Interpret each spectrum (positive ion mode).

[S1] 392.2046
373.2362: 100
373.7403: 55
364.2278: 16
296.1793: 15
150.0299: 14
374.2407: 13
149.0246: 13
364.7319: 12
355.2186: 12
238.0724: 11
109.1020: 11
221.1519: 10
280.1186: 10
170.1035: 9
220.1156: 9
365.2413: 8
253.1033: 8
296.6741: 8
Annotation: Best ion formula, uncertain: C21H30NO6+. The call may need more than this one scan. RT = 5.0 min

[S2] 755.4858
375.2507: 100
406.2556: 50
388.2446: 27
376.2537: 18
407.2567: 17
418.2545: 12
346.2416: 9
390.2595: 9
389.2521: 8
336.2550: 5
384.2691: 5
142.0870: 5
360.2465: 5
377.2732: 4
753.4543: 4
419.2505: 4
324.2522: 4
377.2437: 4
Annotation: Best ion formula, uncertain: C41H72O10P+. Estimated probability 0.56. RT = 6.3 min.
Annotated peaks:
- 375.2507 C23H35O4+
- 389.2521 C20H37O7+

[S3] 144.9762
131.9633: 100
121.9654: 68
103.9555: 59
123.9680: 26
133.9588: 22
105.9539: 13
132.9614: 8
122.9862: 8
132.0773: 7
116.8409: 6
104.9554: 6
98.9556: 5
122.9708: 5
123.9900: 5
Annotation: Reads as inorganic or metal-containing ion. Estimated probability 0.80. RT = 10.6 min

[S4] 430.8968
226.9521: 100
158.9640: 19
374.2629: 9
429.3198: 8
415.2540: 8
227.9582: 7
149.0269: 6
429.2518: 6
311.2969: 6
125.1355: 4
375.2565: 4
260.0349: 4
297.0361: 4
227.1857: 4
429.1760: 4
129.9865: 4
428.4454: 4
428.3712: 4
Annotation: Reads as inorganic or metal-containing ion. A better scan would help confirm this. Estimated probability 0.65. RT = 11.2 min

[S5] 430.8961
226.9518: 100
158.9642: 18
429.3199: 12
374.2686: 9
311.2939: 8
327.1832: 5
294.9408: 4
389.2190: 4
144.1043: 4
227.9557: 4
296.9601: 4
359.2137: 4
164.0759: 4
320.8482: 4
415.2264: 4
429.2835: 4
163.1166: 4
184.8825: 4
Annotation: Reads as inorganic or metal-containing ion. A better scan would help confirm this. Estimated probability 0.71. RT = 11.7 min

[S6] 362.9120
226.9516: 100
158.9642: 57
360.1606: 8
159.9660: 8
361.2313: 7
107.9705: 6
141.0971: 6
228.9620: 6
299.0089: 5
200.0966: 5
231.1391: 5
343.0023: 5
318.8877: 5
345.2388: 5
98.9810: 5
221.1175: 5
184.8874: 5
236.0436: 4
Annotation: Reads as inorganic or metal-containing ion. Estimated probability 0.80. RT = 11.8 min

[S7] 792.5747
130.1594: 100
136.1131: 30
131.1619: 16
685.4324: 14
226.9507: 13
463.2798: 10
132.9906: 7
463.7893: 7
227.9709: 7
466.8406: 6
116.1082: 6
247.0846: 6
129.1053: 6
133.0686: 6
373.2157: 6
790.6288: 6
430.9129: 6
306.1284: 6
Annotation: Best ion formula, uncertain: C42H83NO10P+. Estimated probability 0.66. RT = 12.0 min.
Annotated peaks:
- 116.1082 C6H14NO+
- 130.1594 C8H20N+
- 136.1131 C9H14N+
- 463.2798 C23H44O7P+

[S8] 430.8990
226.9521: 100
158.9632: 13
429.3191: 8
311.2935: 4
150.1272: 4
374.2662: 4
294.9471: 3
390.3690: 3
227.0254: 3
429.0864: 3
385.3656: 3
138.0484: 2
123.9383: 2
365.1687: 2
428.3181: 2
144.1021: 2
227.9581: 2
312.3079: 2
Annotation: Reads as inorganic or metal-containing ion. A better scan would help confirm this. Estimated probability 0.60. RT = 12.3 min

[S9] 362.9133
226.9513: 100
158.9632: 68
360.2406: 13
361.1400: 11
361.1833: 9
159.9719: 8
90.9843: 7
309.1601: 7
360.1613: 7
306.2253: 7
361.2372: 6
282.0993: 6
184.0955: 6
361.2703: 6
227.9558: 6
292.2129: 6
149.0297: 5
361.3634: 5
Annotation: Reads as inorganic or metal-containing ion. Estimated probability 0.80. RT = 12.3 min

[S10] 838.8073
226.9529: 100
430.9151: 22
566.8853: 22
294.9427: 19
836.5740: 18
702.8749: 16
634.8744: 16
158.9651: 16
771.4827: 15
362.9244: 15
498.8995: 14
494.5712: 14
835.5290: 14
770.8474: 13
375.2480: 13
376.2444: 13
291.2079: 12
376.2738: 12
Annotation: Probably not a sample metabolite as such: salt cluster ion, C9H11N2O25Na11K+. A better scan would help confirm this. Estimated probability 0.66. RT = 12.3 min

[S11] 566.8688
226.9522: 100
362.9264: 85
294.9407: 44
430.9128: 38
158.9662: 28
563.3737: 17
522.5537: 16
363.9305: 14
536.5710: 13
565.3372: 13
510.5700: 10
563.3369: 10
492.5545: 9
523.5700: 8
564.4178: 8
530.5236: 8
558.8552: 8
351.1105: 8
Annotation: Reads as inorganic or metal-containing ion. A better scan would help confirm this. Estimated probability 0.57. RT = 12.4 min

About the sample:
Organism or sample type: Cyanobacteria
Mass spectrometer: maXis
Preparation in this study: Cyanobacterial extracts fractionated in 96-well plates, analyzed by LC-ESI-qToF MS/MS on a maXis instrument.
Run details: method: LC-ESI-qToF MS/MS, maXis
Title: Cyanobacteria
MassIVE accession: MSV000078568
